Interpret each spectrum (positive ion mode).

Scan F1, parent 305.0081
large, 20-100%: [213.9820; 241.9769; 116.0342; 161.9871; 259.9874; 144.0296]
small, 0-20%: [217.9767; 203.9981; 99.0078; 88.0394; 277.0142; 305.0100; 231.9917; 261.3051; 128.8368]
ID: Losses from the precursor: CO to 277.0142, CH3NO to 259.9874. Small ions: 144.0296 C5H6NO4+, 116.0342 C4H6NO3+, 99.0078 C4H3O3+, 88.0394 C3H6NO2+. Candidate ion formulas, none certain: C9H11N2O6P2+ (score 0.10, explains 94%). It comes off at 754 s.

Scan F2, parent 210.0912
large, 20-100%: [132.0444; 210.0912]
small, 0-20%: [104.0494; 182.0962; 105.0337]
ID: C14H12NO+; most likely C14H11NO as [M+H]+. No structure assigned. It comes off at 771 s.
Assigned peaks: 210.0912 = C14H12NO+ precursor | 182.0962 = C13H12N+ loss of CO | 132.0444 = C8H6NO+ loss of C6H6 | 104.0494 = C7H6N+

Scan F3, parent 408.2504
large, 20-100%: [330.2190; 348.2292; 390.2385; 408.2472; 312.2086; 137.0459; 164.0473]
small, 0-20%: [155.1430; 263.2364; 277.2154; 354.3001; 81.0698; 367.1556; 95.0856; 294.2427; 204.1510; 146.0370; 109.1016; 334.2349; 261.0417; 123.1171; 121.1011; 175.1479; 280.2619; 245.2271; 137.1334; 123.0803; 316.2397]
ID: Losses from the precursor: C2H4O2 to 348.2292. Small ions: 155.1430 C10H19O+, 137.0459 C5H5N4O+, 123.1171 C9H15+, 123.0803 C8H11O+, 121.1011 C9H13+, 109.1016 C8H13+, 95.0856 C7H11+, 81.0698 C6H9+. It comes off at 799 s.

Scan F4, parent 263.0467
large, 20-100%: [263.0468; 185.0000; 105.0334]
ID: Losses from the precursor: C6H6 to 185.0000. Candidate ion formulas, none certain: C13H12O4P+ (score 0.71, explains 74%); C15H12KO2+ (score 0.11, explains 74%); C14H12ClO3+ (score 0.10, explains 74%). The first would be C13H11O4P as [M+H]+. Under C13H12O4P+: fragment formulas: 185.0000 C7H6O4P+, 105.0334 C7H5O+. It comes off at 766 s.

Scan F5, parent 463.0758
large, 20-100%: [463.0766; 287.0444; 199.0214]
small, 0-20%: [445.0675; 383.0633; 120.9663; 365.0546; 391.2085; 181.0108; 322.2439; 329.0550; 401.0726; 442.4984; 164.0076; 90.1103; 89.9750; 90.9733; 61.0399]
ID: Losses from the precursor: C6H8O6 to 287.0444. Candidate ion formulas, none certain: C15H19N4O11S+ (score 0.20, explains 71%). It comes off at 784 s.

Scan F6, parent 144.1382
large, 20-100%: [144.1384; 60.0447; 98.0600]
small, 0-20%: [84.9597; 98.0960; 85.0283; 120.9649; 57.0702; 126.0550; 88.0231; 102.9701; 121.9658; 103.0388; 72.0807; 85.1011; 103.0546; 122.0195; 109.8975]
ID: C8H18NO+; most likely C8H17NO as [M+H]+. No structure assigned. It comes off at 748 s.

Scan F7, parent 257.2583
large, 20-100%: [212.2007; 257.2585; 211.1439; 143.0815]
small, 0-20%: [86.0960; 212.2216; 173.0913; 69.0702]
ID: C15H33N2O+; most likely C15H32N2O as [M+H]+. No structure assigned. It comes off at 761 s.

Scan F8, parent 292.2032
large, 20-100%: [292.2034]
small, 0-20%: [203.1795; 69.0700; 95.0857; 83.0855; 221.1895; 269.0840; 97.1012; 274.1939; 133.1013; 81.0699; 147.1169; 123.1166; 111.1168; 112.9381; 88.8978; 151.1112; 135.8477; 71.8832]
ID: Ion formula probably C14H31NO3P+. This spectrum alone may not be enough to confirm it. It comes off at 790 s.
Possible structures for C14H30NO3P [M+H]+ (probability): N-[bis[(2-methylpropan-2-yl)oxy]phosphoryl]cyclohexanamine, CC(C)(C)OP(=O)(NC1CCCCC1)OC(C)(C)C: 0.06 | N-dibutoxyphosphorylcyclohexanamine, CCCCOP(=O)(NC1CCCCC1)OCCCC: 0.05 | other: 0.89
Assigned peaks: 292.2034 = C14H31NO3P+ precursor | 147.1169 = C11H15+ | 133.1013 = C10H13+ | 123.1166 = C9H15+ | 111.1168 = C8H15+ | 97.1012 = C7H13+ | 95.0857 = C7H11+ | 83.0855 = C6H11+ | 81.0699 = C6H9+ | 69.0700 = C5H9+

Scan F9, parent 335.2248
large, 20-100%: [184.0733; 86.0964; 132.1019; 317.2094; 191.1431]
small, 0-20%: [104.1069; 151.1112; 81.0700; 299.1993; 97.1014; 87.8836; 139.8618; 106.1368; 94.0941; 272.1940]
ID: Small ions: 132.1019 C6H14NO2+, 104.1069 C5H14NO+, 97.1014 C7H13+, 86.0964 C5H12N+, 81.0700 C6H9+. It comes off at 792 s.

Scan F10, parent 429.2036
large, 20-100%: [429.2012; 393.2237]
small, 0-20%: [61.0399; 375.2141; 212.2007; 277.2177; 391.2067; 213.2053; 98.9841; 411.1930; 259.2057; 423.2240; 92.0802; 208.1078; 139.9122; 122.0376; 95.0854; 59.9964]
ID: Ion formula probably C23H34KO5+. Another ion of the same compound would help confirm this. It comes off at 795 s.

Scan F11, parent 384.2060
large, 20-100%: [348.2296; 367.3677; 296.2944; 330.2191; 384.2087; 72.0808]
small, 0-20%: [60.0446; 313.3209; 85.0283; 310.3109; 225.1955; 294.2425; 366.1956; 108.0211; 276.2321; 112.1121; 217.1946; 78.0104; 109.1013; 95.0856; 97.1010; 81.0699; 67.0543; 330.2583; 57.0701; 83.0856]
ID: Losses from the precursor: HCl to 348.2296. Small ions: 85.0283 C4H5O2+, 72.0808 C4H10N+, 60.0446 C2H6NO+. It comes off at 799 s.

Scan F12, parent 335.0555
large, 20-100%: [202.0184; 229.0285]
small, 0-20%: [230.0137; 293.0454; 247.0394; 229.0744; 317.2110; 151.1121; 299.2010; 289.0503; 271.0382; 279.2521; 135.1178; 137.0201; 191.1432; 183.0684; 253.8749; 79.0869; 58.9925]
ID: Losses from the precursor: C2H2O to 293.0454. Candidate ion formulas, none certain: C11H17N2O6P2+ (score 0.27, explains 68%); C13H17Cl2N2O4+ (score 0.20, explains 65%). It comes off at 781 s.

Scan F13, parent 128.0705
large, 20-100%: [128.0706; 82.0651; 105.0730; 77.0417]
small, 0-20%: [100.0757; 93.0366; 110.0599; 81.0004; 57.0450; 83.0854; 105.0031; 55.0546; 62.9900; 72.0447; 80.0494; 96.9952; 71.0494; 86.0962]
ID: Ion formula C6H10NO2+; adduct and structure open. It comes off at 775 s.

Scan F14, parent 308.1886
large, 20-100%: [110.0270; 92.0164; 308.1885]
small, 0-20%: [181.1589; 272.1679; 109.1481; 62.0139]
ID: Ion formula probably C14H30NO4S+. It comes off at 766 s.
Assigned peaks: 308.1885 = C14H30NO4S+ precursor | 272.1679 = C14H26NO2S+ loss of 2 H2O | 181.1589 = C12H21O+ | 110.0270 = C2H8NO2S+ | 92.0164 = C2H6NOS+

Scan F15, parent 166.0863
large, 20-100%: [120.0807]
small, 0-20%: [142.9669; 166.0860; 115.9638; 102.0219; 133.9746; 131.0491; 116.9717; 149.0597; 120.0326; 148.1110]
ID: Likely Phenylalanine, NC(Cc1ccccc1)C(=O)O (C9H11NO2, [M+H]+). This scan alone may not settle the call. It comes off at 774 s.
Possible structures for C9H11NO2 [M+H]+ (probability): Phenylalanine, NC(Cc1ccccc1)C(=O)O: 0.83 | other: 0.17
Assigned peaks: 166.0860 = C9H12NO2+ precursor | 131.0491 = C9H7O+ loss of H2O + NH3 | 120.0807 = C8H10N+ phenylalanine immonium

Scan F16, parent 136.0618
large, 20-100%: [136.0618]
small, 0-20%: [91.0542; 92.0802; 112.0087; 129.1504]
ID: Ion formula probably C5H6N5+. It comes off at 777 s.

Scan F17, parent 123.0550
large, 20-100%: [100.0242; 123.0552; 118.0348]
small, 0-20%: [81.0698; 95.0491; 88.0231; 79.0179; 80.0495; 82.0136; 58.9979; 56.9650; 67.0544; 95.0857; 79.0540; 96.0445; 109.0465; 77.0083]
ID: Ion formula probably C6H7N2O+. Some main peaks are unassigned, so the spectrum may be mixed. It comes off at 781 s.

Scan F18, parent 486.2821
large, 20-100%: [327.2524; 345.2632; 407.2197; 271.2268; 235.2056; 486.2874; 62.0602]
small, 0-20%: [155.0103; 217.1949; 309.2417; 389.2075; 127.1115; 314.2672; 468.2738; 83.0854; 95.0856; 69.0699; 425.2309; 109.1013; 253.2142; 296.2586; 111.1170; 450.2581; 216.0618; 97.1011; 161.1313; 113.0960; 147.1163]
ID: C26H41NNaO6+; most likely C26H41NO6 as [M+Na]+. No structure assigned. Another ion of the same compound would help confirm this. It comes off at 760 s.
Assigned peaks: 486.2874 = C26H41NNaO6+ precursor | 425.2309 = C24H34NaO5+ loss of C2H7NO | 345.2632 = C19H37O5+ | 327.2524 = C19H35O4+ | 309.2417 = C19H33O3+ | 296.2586 = C18H34NO2+ | 271.2268 = C16H31O3+ | 253.2142 = C14H30NaO2+ | 235.2056 = C16H27O+ | 217.1949 = C16H25+ | 147.1163 = C11H15+ | 127.1115 = C8H15O+ | 113.0960 = C7H13O+ | 111.1170 = C8H15+ | 109.1013 = C8H13+ | 97.1011 = C7H13+ | 95.0856 = C7H11+ | 83.0854 = C6H11+ | 69.0699 = C5H9+ | 62.0602 = C2H8NO+

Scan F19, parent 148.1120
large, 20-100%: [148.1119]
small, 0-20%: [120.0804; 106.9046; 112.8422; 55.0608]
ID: C10H14N+; most likely C10H13N as [M+H]+. No structure assigned. It comes off at 780 s.

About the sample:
Organism: Homo sapiens
Preparation in this study: UHPLC-MS/MS on Vanquish with Q-Exactive Orbitrap, positive polarity, data-dependent MS2 with different intensity/exclusion settings (IE0, IE1, IE2); pooled reference materials.
This injection: material: vaginal fluid; method: LC-MS/MS positive, data-dependent MS2 setting IE1
Project: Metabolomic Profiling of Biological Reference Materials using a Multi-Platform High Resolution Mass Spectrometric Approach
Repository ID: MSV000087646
